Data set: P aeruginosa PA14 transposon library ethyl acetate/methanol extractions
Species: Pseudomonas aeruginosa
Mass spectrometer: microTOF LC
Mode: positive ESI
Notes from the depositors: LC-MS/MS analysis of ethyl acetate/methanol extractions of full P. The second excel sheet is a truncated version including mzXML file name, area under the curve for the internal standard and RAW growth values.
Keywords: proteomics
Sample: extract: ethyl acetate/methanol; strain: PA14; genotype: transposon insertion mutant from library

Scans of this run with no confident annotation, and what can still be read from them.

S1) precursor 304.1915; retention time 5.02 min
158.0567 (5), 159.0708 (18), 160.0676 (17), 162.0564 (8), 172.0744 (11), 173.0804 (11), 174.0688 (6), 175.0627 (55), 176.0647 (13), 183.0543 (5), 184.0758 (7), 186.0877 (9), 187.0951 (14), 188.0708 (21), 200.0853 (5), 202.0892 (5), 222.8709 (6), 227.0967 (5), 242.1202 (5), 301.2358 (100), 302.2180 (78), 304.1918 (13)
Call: Ion formula probably C18H26NO3+. A better scan would help confirm this. Some main peaks are unassigned, so the spectrum may be mixed.

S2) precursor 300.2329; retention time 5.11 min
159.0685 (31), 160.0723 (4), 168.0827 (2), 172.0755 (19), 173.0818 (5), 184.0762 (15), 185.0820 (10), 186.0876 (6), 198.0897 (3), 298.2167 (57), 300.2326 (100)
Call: Ion formula C20H30NO+; adduct and structure open.

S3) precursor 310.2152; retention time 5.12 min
146.0598 (15, C9H8NO+), 159.0701 (100), 160.0814 (12), 172.0749 (92, C11H10NO+), 173.0872 (15), 175.0640 (12), 176.0730 (7), 184.0753 (27, C12H10NO+), 185.0801 (9), 186.0900 (38, C12H12NO+), 188.0701 (22), 189.0877 (7), 196.0769 (16, C13H10NO+), 197.0819 (8), 198.0867 (24), 200.0985 (10), 210.0904 (21, C14H12NO+), 212.1079 (23, C14H14NO+ (loss of C7H14)), 213.0775 (9), 214.1184 (25), 224.1090 (9, C15H14NO+ (loss of C6H14)), 310.2181 (77, precursor)
Call: Likely formula C21H27NO ([M+H]+, ion C21H28NO+).
Structure candidates for C21H27NO [M+H]+, most likely first: CCCCCC=CCC=CCCc1cc(=O)c2ccccc2[nH]1 (in silico): 12%; 1-methyl-2-undeca-1,5-dienylquinolin-4-one, CCCCCC=CCCC=Cc1cc(=O)c2ccccc2n1C: 3%; other: 85%

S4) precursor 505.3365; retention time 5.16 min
97.0639 (5, C6H9O+), 135.1163 (38, C10H15+), 153.1276 (100, C10H17O+), 154.1312 (10), 171.1379 (37, C10H19O2+)
Call: [M+H]+ of C26H48O9; probably Rha-C10-C10, CCCCCCCC(CC(=O)O)OC(=O)CC(CCCCCCC)OC1OC(C)C(O)C(O)C1O or a near isomer. Likely class: Fatty Acyls.
Structure candidates for C26H48O9 [M+H]+, most likely first: Rha-C10-C10, CCCCCCCC(CC(=O)O)OC(=O)CC(CCCCCCC)OC1OC(C)C(O)C(O)C1O: 78%; other: 22%

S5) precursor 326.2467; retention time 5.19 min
159.0679 (18), 160.0715 (4), 168.0833 (3), 172.0752 (46, C11H10NO+), 173.0806 (5), 175.0652 (3), 184.0764 (13, C12H10NO+), 185.0815 (8), 186.0925 (9, C12H12NO+), 190.0294 (3), 196.0715 (3), 198.0912 (14, C13H12NO+), 199.0983 (6), 200.1033 (5), 212.1064 (4, C14H14NO+), 216.1031 (2), 225.1143 (5), 324.2323 (54), 326.2473 (100, precursor)
Call: Likely formula C22H31NO ([M+H]+, ion C22H32NO+). Likely class: Quinolines and derivatives.
Structure candidates for C22H31NO [M+H]+, most likely first: 2-[(E)-tridec-4-enyl]-1H-quinolin-4-one, CCCCCCCCC=CCCCc1cc(=O)c2ccccc2[nH]1: 30%; other: 70%

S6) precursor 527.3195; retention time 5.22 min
169.0471 (6, C6H10NaO4+), 187.0563 (10), 211.1304 (36), 212.1327 (4), 357.1895 (62), 358.1908 (5), 381.2603 (89, C20H38NaO5+), 382.2671 (15), 383.2676 (6), 527.3196 (100, precursor)
Call: [M+Na]+ of C26H48O9; probably Rha-C10-C10, CCCCCCCC(CC(=O)O)OC(=O)CC(CCCCCCC)OC1OC(C)C(O)C(O)C1O or a near isomer. Likely class: Fatty Acyls.
Structure candidates for C26H48O9 [M+Na]+, most likely first: Rha-C10-C10, CCCCCCCC(CC(=O)O)OC(=O)CC(CCCCCCC)OC1OC(C)C(O)C(O)C1O: 79%; other: 21%

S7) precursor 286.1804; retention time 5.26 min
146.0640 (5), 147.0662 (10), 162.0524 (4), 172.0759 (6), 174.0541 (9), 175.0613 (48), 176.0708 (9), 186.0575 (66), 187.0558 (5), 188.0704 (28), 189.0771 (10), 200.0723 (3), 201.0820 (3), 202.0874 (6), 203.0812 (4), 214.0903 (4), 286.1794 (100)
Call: Probably not a sample metabolite as such: calcium adduct ion, CaC15H29NNa+.

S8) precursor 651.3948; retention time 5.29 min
75.0470 (6), 85.0265 (9, C4H5O2+), 107.0850 (7, C8H11+), 111.0466 (11), 111.1127 (6), 129.0556 (12, C6H9O3+), 135.1151 (17, C10H15+), 147.0601 (7), 153.1272 (100, C10H17O+), 157.0485 (5, C7H9O4+), 171.1362 (98, C10H19O2+), 172.1479 (10), 181.1532 (6), 189.1487 (11, C10H21O3+), 199.0591 (7, C9H11O5+), 239.0890 (18, C12H15O5+), 241.0896 (8, C8H17O8+), 263.0445 (6), 293.1688 (5), 319.1836 (5), 326.2485 (5), 429.2007 (6, C17H33O12+)
Call: [M+H]+ of C32H58O13; a weak lead is Rha-Rha-C10-C10, CCCCCCCC(CC(=O)O)OC(=O)CC(CCCCCCC)OC1OC(C)C(O)C(O)C1OC1OC(C)C(O)C(O)C1O or something close to it. Likely class: Fatty Acyls.
Structure candidates for C32H58O13 [M+H]+, most likely first: Rha-Rha-C10-C10, CCCCCCCC(CC(=O)O)OC(=O)CC(CCCCCCC)OC1OC(C)C(O)C(O)C1OC1OC(C)C(O)C(O)C1O: 58%; CCCCCCCC(CC(=O)O)OC(=O)CC(CCCCCCC)OC1OC(C)C(O)C(OC2OC(C)C(O)C(O)C2O)C1O: 12%; other: 30%

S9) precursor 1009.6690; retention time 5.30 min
135.1156 (9, C10H15+), 153.1278 (61, C10H17O+), 154.1328 (6), 171.1388 (100, C10H19O2+), 172.1383 (10), 189.1492 (42, C10H21O3+), 190.1510 (5), 239.0914 (5, C12H15O5+), 275.1132 (5, C12H19O7+), 293.1237 (12, C12H21O8+), 341.2688 (11, C20H37O4+), 359.2784 (13, C20H39O5+)
Call: Ion formula probably C52H97O18+.
Structure candidates for C26H48O9 [2M+H]+, most likely first: Rha-C10-C10, CCCCCCCC(CC(=O)O)OC(=O)CC(CCCCCCC)OC1OC(C)C(O)C(O)C1O: 30%; other: 70%

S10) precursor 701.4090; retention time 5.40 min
169.0409 (6), 211.1290 (7, C10H20NaO3+), 212.1319 (3), 239.1632 (3), 315.1045 (58), 316.1068 (12), 333.1146 (7), 357.1871 (5), 399.2076 (3), 409.2937 (55), 410.2986 (11), 411.2990 (4), 503.2409 (20, C22H40NaO11+), 504.2526 (5), 531.2703 (5), 532.2780 (3), 555.3480 (20, C28H52NaO9+), 556.3482 (12), 557.3459 (3), 649.5319 (2), 660.0029 (2), 701.4087 (100, precursor)
Call: [M+Na]+ of C34H62O13; a weak lead is CCCCCCCCCC(CC(=O)O)OC(=O)CC(CCCCCCC)OC1OC(C)C(O)C(O)C1OC1OC(C)C(O)C(O)C1O or something close to it. Likely class: Fatty Acyls.
Structure candidates for C34H62O13 [M+Na]+, most likely first: CCCCCCCCCC(CC(=O)O)OC(=O)CC(CCCCCCC)OC1OC(C)C(O)C(O)C1OC1OC(C)C(O)C(O)C1O: 38%; other: 62%

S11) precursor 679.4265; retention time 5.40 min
85.0311 (8), 129.0563 (12, C6H9O3+), 135.1173 (21, C10H15+), 147.0656 (9, C6H11O4+), 153.0539 (15, C8H9O3+), 153.1265 (100, C10H17O+), 154.1275 (6), 157.1213 (6, C9H17O2+), 163.1487 (45, C12H19+), 164.1550 (7), 171.0681 (6), 171.1382 (98, C10H19O2+), 181.1599 (82, C12H21O+), 182.1617 (13), 189.1490 (14, C10H21O3+), 199.1682 (82, C12H23O2+), 200.1723 (10), 201.0744 (6, C9H13O5+), 217.1804 (5, C12H25O3+), 239.0927 (10, C12H15O5+), 257.0988 (7), 293.1285 (12)
Call: [M+H]+ of C34H62O13; a weak lead is CCCCCCCCCC(CC(=O)OC(CCCCCCC)CC(=O)O)OC1OC(C)C(O)C(O)C1OC1OC(C)C(O)C(O)C1O or something close to it. Likely class: Fatty Acyls.
Structure candidates for C34H62O13 [M+H]+, most likely first: CCCCCCCCCC(CC(=O)OC(CCCCCCC)CC(=O)O)OC1OC(C)C(O)C(O)C1OC1OC(C)C(O)C(O)C1O: 18%; CCCCCCCCCC(CC(=O)O)OC(=O)CC(CCCCCCC)OC1OC(C)C(O)C(O)C1OC1OC(C)C(O)C(O)C1O: 14%; other: 68%

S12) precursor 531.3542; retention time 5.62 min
81.0712 (10, C6H9+), 92.0602 (7), 93.0720 (7), 95.0854 (38, C7H11+), 105.0696 (7, C8H9+), 111.1177 (12, C8H15+), 135.1175 (17, C10H15+), 137.1300 (30), 153.1274 (100, C10H17O+), 154.1349 (7), 161.1308 (12, C12H17+), 162.1344 (8), 163.1464 (55, C12H19+), 171.1381 (45, C10H19O2+), 179.1444 (11, C12H19O+), 181.1584 (36, C12H21O+), 189.1459 (8), 198.1517 (8), 199.1686 (28, C12H23O2+), 281.1259 (7, C11H21O8+), 510.3087 (7), 511.3220 (14)
Call: Ion formula probably C28H51O9+. A better scan would help confirm this.
Structure candidates for C28H50O9 [M+H]+, most likely first: CCCCC=CCCCC(CC(=O)OC(CCCCCCC)CC(=O)O)OC1OC(C)C(O)C(O)C1O: 22%; CCCCCCC=CCC(CC(=O)OC(CCCCCCC)CC(=O)O)OC1OC(C)C(O)C(O)C1O: 20%; other: 58%

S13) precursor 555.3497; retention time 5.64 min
169.0446 (7), 188.0665 (6), 211.1299 (40, C10H20NaO3+), 212.1328 (6), 237.1432 (13, C12H22NaO3+), 239.1653 (13, C14H23O3+), 357.1887 (69), 358.1865 (13), 383.2000 (10, C18H32NaO7+), 385.2157 (14, C18H34NaO7+), 386.2214 (5), 398.4868 (4), 407.2778 (13, C22H40NaO5+), 408.2725 (4), 409.2905 (66, C22H42NaO5+), 410.2910 (28), 411.1960 (4, C19H32NaO8+), 437.2167 (7), 465.2579 (7), 509.1933 (5), 553.3353 (25), 555.3475 (100, precursor)
Call: [M+Na]+ of C28H52O9; a weak lead is CCCCCCCCCC(CC(=O)O)OC(=O)CC(CCCCCCC)OC1OC(C)C(O)C(O)C1O or something close to it. Likely class: Fatty Acyls.
Structure candidates for C28H52O9 [M+Na]+, most likely first: CCCCCCCCCC(CC(=O)O)OC(=O)CC(CCCCCCC)OC1OC(C)C(O)C(O)C1O: 40%; CCCCCCCCCC(CC(=O)OC(CCCCCCC)CC(=O)O)OC1OC(C)C(O)C(O)C1O: 15%; other: 45%

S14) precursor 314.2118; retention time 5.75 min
144.0379 (9), 146.0612 (17, C9H8NO+), 146.1261 (7), 148.0587 (6), 159.0677 (15), 170.0889 (6), 171.0629 (6), 173.0779 (6), 174.0567 (9, C10H8NO2+), 175.0631 (53), 188.0708 (27, C11H10NO2+), 197.0764 (7), 200.1395 (8), 202.0739 (6), 211.0974 (6), 224.0996 (6), 226.0887 (8), 231.1227 (10), 259.2125 (6), 268.1550 (8), 312.1803 (8), 314.2109 (100, precursor)
Call: Likely formula C20H27NO2 ([M+H]+, ion C20H28NO2+). Likely class: Quinolines and derivatives.
Structure candidates for C20H27NO2 [M+H]+, most likely first: 1-hydroxy-2-[(Z)-undec-4-enyl]quinolin-4-one, CCCCCCC=CCCCc1cc(=O)c2ccccc2n1O: 21%; 1-methoxy-3-methyl-2-[(E)-non-2-enyl]quinolin-4-one, CCCCCCC=CCc1c(C)c(=O)c2ccccc2n1OC: 6%; other: 73%

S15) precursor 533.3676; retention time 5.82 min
81.0714 (5, C6H9+), 83.0860 (6, C6H11+), 95.0859 (8, C7H11+), 97.0662 (6, C6H9O+), 107.0866 (12, C8H11+), 109.1015 (11, C8H13+), 111.0916 (5), 121.1021 (6, C9H13+), 125.0965 (5, C8H13O+), 135.1168 (40, C10H15+), 136.1180 (5), 153.1289 (100, C10H17O+), 154.1313 (17), 163.1491 (68, C12H19+), 164.1514 (9), 171.1375 (63, C10H19O2+), 172.1420 (8), 181.1588 (72, C12H21O+), 182.1630 (19), 199.1698 (53, C12H23O2+)
Call: [M+H]+ of C28H52O9; a weak lead is CCCCCCCCCC(CC(=O)OC(CCCCCCC)CC(=O)O)OC1OC(C)C(O)C(O)C1O or something close to it.
Structure candidates for C28H52O9 [M+H]+, most likely first: CCCCCCCCCC(CC(=O)OC(CCCCCCC)CC(=O)O)OC1OC(C)C(O)C(O)C1O: 26%; CCCCCCCCCC(CC(=O)O)OC(=O)CC(CCCCCCC)OC1OC(C)C(O)C(O)C1O: 18%; other: 56%

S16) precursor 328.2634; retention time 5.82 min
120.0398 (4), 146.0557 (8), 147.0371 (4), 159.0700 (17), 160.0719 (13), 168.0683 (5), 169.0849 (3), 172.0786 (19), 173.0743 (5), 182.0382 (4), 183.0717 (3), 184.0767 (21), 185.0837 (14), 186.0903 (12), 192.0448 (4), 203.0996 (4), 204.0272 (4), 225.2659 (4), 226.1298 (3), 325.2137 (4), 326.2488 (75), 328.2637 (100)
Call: Ion formula probably C22H34NO+. A better scan would help confirm this.

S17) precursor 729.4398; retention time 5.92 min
169.0457 (8, C6H10NaO4+), 233.0811 (7, C13H13O4+), 239.1595 (16, C12H24NaO3+), 269.0746 (6), 315.1053 (73), 316.1145 (15), 332.3324 (9), 333.1087 (10), 378.3393 (7), 385.2224 (11), 395.2746 (15), 397.2610 (6, C22H37O6+), 409.1486 (6), 428.0262 (7), 437.3257 (68), 438.3404 (12), 531.2742 (19), 532.2761 (6), 533.3796 (7, C30H54NaO6+), 583.3844 (34), 584.3702 (9), 729.4421 (100, precursor)
Call: Likely formula C36H66O13 ([M+Na]+, ion C36H66NaO13+).
Structure candidates for C36H66O13 [M+Na]+, most likely first: CCCCCCCCCC(CC(=O)O)OC(=O)CC(CCCCCCCCC)OC1OC(C)C(O)C(O)C1OC1OC(C)C(O)C(O)C1O: 48%; other: 52%

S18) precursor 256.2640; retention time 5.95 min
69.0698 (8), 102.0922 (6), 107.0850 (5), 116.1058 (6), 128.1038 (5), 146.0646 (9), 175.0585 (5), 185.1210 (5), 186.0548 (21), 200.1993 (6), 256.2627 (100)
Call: Ion formula probably C16H34NO+.

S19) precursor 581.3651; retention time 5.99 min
120.0533 (9), 137.1531 (11), 211.1308 (24), 237.1448 (9, C12H22NaO3+), 239.1604 (31, C12H24NaO3+), 256.1428 (10), 265.1758 (22, C14H26NaO3+), 270.1662 (9), 299.2015 (9), 303.1617 (10, C18H23O4+), 353.1814 (9, C15H29O9+), 383.1894 (12), 385.2231 (13), 411.2235 (15), 412.2435 (14), 413.2329 (16), 435.3030 (73, C24H44NaO5+), 436.3098 (12), 437.3196 (9, C24H46NaO5+), 497.2965 (9), 578.3330 (10), 581.3652 (100, precursor)
Call: Likely formula C30H54O9 ([M+Na]+, ion C30H54NaO9+). A better scan would help confirm this.
Structure candidates for C30H54O9 [M+Na]+, most likely first: CCCCCCCC=CC(CC(=O)O)OC(=O)CC(CCCCCCCCC)OC1OC(C)C(O)C(O)C1O (in silico): 11%; CCCCCCC=CCCCC(CC(=O)OC(CCCCCCC)CC(=O)O)OC1OC(C)C(O)C(O)C1O: 4%; other: 85%

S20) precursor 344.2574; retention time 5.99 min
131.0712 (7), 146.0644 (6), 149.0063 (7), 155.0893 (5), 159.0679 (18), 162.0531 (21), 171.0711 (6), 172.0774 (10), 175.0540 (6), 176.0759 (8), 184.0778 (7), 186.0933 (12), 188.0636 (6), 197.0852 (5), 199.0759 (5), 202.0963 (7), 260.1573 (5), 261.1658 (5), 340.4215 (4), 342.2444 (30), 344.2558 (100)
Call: Ion formula probably C22H34NO2+. A better scan would help confirm this.

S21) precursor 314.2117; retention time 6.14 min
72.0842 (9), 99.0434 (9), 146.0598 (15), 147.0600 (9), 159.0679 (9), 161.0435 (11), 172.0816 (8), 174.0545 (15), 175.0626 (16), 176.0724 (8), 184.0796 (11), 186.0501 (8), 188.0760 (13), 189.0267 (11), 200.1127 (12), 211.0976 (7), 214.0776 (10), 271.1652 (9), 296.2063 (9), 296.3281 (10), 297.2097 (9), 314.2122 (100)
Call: Ion formula probably C20H28NO2+.

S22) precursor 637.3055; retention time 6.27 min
83.0864 (5, C6H11+), 147.1160 (16, C11H15+), 157.0803 (5), 189.1646 (8, C14H21+), 239.0278 (5), 261.1558 (5), 280.2929 (5), 286.1821 (4), 296.1007 (5), 337.0242 (43), 338.0518 (5), 355.0289 (6), 393.0858 (58, C15H23O8P2+), 393.1987 (5), 394.0837 (7), 509.2511 (5), 525.1742 (42, C25H35O8P2+), 526.1788 (7), 581.2369 (100, C29H43O8P2+ (loss of C4H8)), 582.2429 (18), 583.2578 (13, C29H45O8P2+ (loss of C4H6)), 637.3090 (17, precursor)
Call: Ion formula probably C33H51O8P2+.
Structure candidates for C33H50O8P2 [M+H]+, most likely first: CC(C)(C)c1ccc(OP2(=O)OCC3(CO2)COP(=O)(Oc2ccc(C(C)(C)C)cc2C(C)(C)C)OC3)c(C(C)(C)C)c1: 47%; other: 53%
